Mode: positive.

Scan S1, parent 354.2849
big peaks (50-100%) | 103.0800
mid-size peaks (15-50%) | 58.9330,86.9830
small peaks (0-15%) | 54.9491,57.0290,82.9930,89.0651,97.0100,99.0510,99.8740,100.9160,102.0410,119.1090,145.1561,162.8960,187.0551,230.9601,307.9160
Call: Ion formula C17H40NO6+; adduct and structure open. This scan alone may not settle the call. Some main peaks are unassigned, so the spectrum may be mixed. Observed at 12.4 min.

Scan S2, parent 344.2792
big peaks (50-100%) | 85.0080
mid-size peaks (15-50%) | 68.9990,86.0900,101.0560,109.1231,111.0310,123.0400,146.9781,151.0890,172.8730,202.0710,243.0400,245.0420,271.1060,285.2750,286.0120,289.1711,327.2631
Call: Tentative composition C19H38NO4+. Some main peaks are unassigned, so the spectrum may be mixed. Observed at 12.4 min.

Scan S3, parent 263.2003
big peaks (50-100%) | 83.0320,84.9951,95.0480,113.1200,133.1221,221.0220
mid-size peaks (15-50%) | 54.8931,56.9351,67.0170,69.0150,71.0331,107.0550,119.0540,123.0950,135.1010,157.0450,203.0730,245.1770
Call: Tentative composition C17H27O2+. Some main peaks are unassigned, so the spectrum may be mixed. Observed at 12.4 min.

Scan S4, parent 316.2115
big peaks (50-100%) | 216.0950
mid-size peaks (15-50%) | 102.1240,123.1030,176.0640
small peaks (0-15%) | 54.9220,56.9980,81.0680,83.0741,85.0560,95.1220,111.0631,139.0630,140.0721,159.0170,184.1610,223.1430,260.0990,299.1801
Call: Ion formula C16H30NO5+; adduct and structure open. This scan alone may not settle the call. Some main peaks are unassigned, so the spectrum may be mixed. Observed at 12.4 min.

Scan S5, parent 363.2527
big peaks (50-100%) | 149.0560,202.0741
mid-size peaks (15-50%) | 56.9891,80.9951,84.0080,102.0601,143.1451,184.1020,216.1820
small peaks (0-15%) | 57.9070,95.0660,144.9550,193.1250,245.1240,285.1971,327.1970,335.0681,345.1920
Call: Tentative composition C22H35O4+. Some main peaks are unassigned, so the spectrum may be mixed. Observed at 12.4 min.

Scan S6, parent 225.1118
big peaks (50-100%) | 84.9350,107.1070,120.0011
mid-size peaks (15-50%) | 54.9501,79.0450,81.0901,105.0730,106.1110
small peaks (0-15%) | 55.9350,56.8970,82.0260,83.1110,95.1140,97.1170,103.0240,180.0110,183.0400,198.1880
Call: Ion formula C12H17O4+; adduct and structure open. This scan alone may not settle the call. Some main peaks are unassigned, so the spectrum may be mixed. Observed at 12.4 min.

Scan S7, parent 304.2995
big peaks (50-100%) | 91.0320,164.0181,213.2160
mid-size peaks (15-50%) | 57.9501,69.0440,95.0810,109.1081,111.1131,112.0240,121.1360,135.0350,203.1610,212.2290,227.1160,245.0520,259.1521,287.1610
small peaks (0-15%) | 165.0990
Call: No confident formula. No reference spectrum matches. Observed at 12.4 min.

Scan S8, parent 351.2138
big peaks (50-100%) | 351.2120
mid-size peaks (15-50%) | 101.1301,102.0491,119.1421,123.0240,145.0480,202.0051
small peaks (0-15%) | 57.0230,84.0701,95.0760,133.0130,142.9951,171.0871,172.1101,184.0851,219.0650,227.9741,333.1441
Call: No confident formula. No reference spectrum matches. Observed at 12.4 min.

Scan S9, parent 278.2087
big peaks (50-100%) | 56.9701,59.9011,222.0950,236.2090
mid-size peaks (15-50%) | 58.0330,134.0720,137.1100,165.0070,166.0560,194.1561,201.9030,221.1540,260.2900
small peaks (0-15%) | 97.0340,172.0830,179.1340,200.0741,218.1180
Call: Tentative composition C15H29NNaO2+. This ion alone may not settle the call. Some main peaks are unassigned, so the spectrum may be mixed. Observed at 12.4 min.

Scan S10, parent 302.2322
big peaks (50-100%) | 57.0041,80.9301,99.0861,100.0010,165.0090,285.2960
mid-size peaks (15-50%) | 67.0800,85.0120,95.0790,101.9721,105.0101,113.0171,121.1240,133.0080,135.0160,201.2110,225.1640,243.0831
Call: Ion formula C16H32NO4+; adduct and structure open. This scan alone may not settle the call. Some main peaks are unassigned, so the spectrum may be mixed. Observed at 12.4 min.

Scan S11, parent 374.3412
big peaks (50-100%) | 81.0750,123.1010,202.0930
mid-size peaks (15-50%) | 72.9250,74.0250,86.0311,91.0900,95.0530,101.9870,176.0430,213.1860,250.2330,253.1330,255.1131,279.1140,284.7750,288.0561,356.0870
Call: No confident formula. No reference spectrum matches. Observed at 12.4 min.

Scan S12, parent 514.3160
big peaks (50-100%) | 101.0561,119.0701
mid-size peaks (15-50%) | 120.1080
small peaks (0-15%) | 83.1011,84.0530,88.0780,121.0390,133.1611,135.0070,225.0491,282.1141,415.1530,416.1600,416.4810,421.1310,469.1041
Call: Tentative composition C30H44NO6+. This scan alone may not settle the call. Some main peaks are unassigned, so the spectrum may be mixed. Observed at 12.5 min.

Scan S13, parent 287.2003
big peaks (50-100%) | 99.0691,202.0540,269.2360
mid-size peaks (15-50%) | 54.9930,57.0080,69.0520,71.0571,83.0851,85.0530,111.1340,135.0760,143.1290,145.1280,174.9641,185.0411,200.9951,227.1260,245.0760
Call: No confident formula. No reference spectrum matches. Observed at 12.5 min.

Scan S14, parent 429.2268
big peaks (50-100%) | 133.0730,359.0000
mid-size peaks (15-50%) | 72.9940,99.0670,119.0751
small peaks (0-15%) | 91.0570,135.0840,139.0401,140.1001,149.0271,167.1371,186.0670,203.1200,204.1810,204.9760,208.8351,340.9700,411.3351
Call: Tentative composition C25H33O6+. This scan alone may not settle the call. Some main peaks are unassigned, so the spectrum may be mixed. Observed at 12.5 min.

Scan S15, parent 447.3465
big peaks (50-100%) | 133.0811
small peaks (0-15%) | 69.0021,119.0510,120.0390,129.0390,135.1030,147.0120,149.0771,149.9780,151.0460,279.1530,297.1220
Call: Tentative composition C28H47O4+. This scan alone may not settle the call. Some main peaks are unassigned, so the spectrum may be mixed. Observed at 12.5 min.

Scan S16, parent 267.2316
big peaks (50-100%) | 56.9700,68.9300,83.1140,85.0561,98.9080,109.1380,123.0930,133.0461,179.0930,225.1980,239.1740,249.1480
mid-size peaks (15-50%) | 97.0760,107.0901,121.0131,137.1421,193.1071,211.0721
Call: No confident formula. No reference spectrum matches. Observed at 12.5 min.

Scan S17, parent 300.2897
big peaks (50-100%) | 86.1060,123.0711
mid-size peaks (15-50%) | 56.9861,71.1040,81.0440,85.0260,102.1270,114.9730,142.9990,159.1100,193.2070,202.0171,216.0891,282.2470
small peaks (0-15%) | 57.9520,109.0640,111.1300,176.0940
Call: Tentative composition C18H38NO2+. Some main peaks are unassigned, so the spectrum may be mixed. Observed at 12.6 min.

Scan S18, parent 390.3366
big peaks (50-100%) | 290.2470 [C19H32NO+]
mid-size peaks (15-50%) | 102.0730,194.1000,250.1460
small peaks (0-15%) | 56.9360,95.0381,98.9571,123.0050,159.0360,184.2010,232.9731,234.1690,290.7330,318.7060,334.3590,357.0150,372.2850,373.0910
Call: Tentative composition C25H44NO2+. Observed at 12.6 min.

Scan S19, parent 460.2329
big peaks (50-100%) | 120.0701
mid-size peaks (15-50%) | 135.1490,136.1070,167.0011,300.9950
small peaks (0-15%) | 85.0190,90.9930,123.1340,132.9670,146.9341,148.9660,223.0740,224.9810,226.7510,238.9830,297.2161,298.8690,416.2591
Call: Tentative composition C25H34NO7+. This scan alone may not settle the call. Some main peaks are unassigned, so the spectrum may be mixed. Observed at 12.6 min.

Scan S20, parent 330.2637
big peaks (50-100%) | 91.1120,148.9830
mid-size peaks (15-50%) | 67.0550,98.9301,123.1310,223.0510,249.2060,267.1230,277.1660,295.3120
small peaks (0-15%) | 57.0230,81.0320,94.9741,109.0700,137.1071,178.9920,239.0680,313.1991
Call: Tentative composition C18H36NO4+. Some main peaks are unassigned, so the spectrum may be mixed. Observed at 12.6 min.

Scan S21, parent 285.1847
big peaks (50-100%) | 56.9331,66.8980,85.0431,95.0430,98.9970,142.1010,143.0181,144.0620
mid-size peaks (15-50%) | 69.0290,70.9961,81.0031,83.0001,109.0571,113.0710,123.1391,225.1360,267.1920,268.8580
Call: No confident formula. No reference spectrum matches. Observed at 12.6 min.

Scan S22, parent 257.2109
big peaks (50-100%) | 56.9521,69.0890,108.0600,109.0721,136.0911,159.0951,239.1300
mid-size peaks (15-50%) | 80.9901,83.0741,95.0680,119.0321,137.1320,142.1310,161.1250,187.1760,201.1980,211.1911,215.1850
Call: No confident formula. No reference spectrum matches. Observed at 12.6 min.

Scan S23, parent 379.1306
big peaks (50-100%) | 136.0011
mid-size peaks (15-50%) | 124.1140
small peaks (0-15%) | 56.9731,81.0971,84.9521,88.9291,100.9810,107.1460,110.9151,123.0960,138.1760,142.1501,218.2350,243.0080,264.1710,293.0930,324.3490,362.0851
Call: Tentative composition C21H24KO4+. This ion alone may not settle the call. Some main peaks are unassigned, so the spectrum may be mixed. Observed at 12.6 min.

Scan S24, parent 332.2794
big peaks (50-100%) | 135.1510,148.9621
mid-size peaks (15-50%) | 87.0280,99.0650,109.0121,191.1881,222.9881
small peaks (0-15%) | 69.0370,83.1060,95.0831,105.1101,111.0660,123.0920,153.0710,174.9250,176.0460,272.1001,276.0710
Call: Tentative composition C18H38NO4+. Some main peaks are unassigned, so the spectrum may be mixed. Observed at 12.6 min.

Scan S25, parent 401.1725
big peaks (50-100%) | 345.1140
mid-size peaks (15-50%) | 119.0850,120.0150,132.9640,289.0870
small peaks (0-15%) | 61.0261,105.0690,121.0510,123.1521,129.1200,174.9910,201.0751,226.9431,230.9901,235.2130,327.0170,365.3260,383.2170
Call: No confident formula. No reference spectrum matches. Observed at 12.6 min.

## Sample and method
Sample origin: Homo sapiens
Acquired on: Orbitrap Eclipse
Run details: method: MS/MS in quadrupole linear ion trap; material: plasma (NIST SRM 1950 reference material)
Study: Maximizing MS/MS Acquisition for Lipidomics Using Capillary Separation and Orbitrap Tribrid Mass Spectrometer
